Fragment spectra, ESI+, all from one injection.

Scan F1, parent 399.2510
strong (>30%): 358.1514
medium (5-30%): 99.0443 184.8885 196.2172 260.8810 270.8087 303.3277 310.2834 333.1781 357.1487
Composition C18H40O7P+; not identified further. A better scan would help confirm this. Elutes at 13.1 min.

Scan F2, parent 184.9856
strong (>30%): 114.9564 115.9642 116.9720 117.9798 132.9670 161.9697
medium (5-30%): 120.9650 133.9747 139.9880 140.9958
Likely inorganic or metal-containing ion. Elutes at 13.1 min.

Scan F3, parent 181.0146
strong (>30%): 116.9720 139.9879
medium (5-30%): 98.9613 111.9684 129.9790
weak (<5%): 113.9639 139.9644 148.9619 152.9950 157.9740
Likely inorganic or metal-containing ion. Elutes at 13.1 min.

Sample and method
Source given for the study: environmental samples
MS platform: Q Exactive
Study design: Non-targeted LC-MS/MS of solid-phase extracted (PPL) dissolved organic matter from coastal water and sea spray aerosol filters near the polluted river, compared with a reference pier site. The study asks whether anthropogenic chemicals and bacteria from coastal water pollution transfer to coastal aerosol.
Material: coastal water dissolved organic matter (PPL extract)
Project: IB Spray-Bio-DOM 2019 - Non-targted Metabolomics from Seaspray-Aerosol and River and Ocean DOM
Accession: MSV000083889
